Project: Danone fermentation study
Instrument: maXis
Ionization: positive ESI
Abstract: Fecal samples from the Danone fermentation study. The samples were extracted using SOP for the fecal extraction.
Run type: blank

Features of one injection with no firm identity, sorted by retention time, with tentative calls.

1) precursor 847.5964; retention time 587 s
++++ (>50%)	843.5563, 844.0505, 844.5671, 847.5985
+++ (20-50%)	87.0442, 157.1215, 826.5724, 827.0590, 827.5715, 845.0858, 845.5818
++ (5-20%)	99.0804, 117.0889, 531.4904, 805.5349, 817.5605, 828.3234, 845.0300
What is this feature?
By mass alone: 99.0804 C6H11O+, 87.0442 C4H7O2+.

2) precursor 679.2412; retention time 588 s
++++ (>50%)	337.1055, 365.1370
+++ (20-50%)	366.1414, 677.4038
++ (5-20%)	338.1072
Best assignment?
Ion formula probably C35H35N8O5S+. A better scan would help confirm this.
Candidates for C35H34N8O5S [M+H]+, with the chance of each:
- [C-]#[N+]C(=Cc1cc2c(s1)-c1ccc(N(C)CCOC(=O)NCc3ccc(COc4nc(N)nc5nc[nH]c45)cc3)cc1C2(C)C)C(=O)OC (0.11)
- COC(=O)C(C#N)=Cc1cc2c(s1)-c1ccc(N(C)CCOC(=O)NCc3ccc(COc4nc(N)nc5nc[nH]c45)cc3)cc1C2(C)C (0.06)
- not listed (0.83)

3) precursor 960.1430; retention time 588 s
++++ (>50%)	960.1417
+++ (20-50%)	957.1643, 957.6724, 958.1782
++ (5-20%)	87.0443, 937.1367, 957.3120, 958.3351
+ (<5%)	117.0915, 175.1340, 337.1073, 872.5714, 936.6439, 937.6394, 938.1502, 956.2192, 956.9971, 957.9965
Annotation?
By mass alone: 117.0915 C6H13O2+, 87.0443 C4H7O2+.

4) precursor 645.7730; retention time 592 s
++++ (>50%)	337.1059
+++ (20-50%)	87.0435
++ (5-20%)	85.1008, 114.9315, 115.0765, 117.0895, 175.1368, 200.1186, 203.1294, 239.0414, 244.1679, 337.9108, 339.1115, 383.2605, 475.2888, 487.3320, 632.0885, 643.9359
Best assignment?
By mass alone: 87.0435 C4H7O2+, 85.1008 C6H13+.

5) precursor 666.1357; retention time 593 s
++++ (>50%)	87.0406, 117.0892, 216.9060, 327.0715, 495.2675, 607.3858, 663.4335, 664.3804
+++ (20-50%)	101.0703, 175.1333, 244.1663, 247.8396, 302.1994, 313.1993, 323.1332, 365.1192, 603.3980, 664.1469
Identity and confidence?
Ion formula probably C21H30N7O14P2+. A better scan would help confirm this. Much of the strong signal is not assigned to this ion.

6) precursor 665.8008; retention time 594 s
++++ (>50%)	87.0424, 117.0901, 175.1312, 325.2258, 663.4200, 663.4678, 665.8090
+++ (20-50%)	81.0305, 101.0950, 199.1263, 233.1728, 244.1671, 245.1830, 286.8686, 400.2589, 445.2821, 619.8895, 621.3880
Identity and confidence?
Reads as inorganic or metal-containing ion. A better scan would help confirm this.

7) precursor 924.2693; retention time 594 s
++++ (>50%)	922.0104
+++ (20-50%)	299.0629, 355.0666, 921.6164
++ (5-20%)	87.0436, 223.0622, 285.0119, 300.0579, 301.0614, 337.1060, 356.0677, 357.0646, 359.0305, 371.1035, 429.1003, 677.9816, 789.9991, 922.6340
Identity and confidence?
Reads as siloxane background ion. A better scan would help confirm this.

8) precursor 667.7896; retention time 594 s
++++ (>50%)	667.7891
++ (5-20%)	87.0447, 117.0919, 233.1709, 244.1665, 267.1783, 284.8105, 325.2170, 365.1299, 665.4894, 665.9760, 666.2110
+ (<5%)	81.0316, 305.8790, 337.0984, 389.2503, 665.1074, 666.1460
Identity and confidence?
Reads as inorganic or metal-containing ion. A better scan would help confirm this.

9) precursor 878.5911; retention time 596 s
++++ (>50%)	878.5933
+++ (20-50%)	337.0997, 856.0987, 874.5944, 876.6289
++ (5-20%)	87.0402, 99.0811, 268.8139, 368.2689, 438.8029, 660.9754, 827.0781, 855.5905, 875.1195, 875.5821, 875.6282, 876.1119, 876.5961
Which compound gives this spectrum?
By mass alone: 99.0811 C6H11O+.

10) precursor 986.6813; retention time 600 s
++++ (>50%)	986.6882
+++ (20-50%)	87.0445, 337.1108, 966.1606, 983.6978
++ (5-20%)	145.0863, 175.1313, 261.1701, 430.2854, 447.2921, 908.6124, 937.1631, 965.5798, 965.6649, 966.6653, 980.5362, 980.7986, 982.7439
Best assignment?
By mass alone: 145.0863 C7H13O3+, 87.0445 C4H7O2+.

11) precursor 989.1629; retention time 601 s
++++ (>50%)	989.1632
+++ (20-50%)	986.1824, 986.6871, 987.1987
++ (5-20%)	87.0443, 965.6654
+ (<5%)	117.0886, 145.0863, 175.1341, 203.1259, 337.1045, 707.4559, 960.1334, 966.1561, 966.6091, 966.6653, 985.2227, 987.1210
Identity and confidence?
By mass alone: 145.0863 C7H13O3+, 87.0443 C4H7O2+.

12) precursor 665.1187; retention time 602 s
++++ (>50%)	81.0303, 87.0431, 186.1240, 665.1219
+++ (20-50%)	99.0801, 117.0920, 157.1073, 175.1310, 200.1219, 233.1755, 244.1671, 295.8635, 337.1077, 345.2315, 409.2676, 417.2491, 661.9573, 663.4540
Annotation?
By mass alone: 157.1073 C6H13N4O+, 87.0431 C4H7O2+.

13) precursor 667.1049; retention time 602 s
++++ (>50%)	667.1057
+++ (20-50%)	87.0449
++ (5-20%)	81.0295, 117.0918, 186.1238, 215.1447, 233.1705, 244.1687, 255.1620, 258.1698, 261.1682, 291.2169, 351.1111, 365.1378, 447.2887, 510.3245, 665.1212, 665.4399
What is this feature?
Reads as inorganic or metal-containing ion. A better scan would help confirm this.

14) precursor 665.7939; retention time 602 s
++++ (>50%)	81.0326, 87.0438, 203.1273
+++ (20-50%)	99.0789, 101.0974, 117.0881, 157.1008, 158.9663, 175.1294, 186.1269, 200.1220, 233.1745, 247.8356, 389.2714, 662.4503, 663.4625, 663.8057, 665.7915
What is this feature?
Reads as inorganic or metal-containing ion. A better scan would help confirm this.

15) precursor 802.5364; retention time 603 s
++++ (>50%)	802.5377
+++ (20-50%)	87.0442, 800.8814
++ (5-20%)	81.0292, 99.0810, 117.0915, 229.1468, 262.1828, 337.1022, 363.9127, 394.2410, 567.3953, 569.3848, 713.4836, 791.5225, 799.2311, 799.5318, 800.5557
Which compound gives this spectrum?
By mass alone: 117.0915 C6H13O2+, 99.0810 C6H11O+, 87.0442 C4H7O2+.

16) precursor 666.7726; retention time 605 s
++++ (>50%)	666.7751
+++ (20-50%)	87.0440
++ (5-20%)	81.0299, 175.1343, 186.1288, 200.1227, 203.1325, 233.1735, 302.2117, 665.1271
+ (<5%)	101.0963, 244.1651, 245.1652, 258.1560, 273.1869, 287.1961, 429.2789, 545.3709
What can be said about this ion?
Reads as inorganic or metal-containing ion. A better scan would help confirm this.

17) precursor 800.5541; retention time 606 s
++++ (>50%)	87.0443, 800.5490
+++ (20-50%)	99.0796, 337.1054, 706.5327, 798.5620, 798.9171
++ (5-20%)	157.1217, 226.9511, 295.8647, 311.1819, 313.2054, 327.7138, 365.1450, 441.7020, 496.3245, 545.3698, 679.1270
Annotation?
By mass alone: 87.0443 C4H7O2+.

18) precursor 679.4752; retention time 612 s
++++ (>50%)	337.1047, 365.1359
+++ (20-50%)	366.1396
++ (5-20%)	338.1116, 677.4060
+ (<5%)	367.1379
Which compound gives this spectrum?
Ranked ion formulas (unconfirmed): C37H68NaO9+ 0.20.

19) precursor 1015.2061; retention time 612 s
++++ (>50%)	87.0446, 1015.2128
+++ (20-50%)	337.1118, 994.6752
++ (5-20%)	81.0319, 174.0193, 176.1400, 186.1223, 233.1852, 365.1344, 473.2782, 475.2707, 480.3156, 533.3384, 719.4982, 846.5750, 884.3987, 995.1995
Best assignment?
Losses from the precursor: HF to 995.1995. By mass alone: 87.0446 C4H7O2+.

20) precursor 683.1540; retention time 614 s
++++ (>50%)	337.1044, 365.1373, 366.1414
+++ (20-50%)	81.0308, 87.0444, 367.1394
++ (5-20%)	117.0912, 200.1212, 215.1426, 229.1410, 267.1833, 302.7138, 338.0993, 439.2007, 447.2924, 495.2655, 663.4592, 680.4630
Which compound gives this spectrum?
By mass alone: 117.0912 C6H13O2+, 87.0444 C4H7O2+.

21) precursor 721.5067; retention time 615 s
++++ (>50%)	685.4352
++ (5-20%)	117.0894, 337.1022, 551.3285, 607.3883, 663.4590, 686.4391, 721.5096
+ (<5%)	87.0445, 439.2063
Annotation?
Ion formula probably C44H70N2O4P+. Another ion of the same compound would help confirm this. Much of the strong signal is not assigned to this ion.

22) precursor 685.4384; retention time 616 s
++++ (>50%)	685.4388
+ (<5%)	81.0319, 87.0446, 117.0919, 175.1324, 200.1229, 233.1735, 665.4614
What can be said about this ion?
Ion formula probably C42H63NaO4P+. Another ion of the same compound would help confirm this.

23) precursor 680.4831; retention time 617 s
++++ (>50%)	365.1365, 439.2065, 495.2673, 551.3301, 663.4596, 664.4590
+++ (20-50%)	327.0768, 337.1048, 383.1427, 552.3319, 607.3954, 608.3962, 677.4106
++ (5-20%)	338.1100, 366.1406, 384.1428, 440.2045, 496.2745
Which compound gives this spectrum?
Ion formula probably C42H67NO4P+. A better scan would help confirm this.

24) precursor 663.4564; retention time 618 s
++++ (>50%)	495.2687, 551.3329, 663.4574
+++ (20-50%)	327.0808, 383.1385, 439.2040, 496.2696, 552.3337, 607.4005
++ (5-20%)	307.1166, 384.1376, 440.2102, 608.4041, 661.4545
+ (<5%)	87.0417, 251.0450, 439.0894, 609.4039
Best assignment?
Ion formula C42H64O4P+; adduct and structure open.

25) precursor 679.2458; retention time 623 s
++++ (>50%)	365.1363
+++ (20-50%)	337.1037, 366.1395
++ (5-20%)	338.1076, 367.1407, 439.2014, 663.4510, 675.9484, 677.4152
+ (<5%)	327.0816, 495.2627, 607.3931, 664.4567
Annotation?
Ion formula probably C35H35N8O5S+. A better scan would help confirm this.
Candidates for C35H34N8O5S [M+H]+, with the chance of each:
- [C-]#[N+]C(=Cc1cc2c(s1)-c1ccc(N(C)CCOC(=O)NCc3ccc(COc4nc(N)nc5nc[nH]c45)cc3)cc1C2(C)C)C(=O)OC (0.13)
- COC(=O)C(C#N)=Cc1cc2c(s1)-c1ccc(N(C)CCOC(=O)NCc3ccc(COc4nc(N)nc5nc[nH]c45)cc3)cc1C2(C)C (0.08)
- not listed (0.79)
